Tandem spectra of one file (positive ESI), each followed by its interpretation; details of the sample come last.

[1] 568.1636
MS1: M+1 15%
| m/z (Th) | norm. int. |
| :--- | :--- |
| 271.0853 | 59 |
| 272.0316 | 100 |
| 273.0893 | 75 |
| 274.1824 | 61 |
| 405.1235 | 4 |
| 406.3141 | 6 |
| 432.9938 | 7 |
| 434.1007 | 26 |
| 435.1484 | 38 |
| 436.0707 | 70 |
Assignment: Candidate ion formulas, none certain: C24H35NNaO9S2+, score 0.09. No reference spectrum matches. RT 2756 s. Energy setting: 35.

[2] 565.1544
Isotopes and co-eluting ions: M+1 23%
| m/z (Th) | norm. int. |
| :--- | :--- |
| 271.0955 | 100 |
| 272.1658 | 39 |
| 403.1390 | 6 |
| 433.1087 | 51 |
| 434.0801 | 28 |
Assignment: Ion formula probably C26H29O14+. A better scan would help confirm this. RT 2766 s. Energy setting: 35.

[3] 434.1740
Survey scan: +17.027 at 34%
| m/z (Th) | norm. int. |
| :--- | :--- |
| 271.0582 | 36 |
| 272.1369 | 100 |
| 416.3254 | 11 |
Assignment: Candidate ion formulas, none certain: C21H28N3O5S+, score 0.48. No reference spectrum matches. RT 2765 s. Energy setting: 35.

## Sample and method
Listed for the study as a whole: Petroselinum crispum, blank sample
Instrument: LTQ-FT (Thermo Fisher Scientific)
Sample: treatment: greenhouse grown; tissue: shoot; organism: Petroselinum crispum
Dataset: LC-MS analysis of parsley
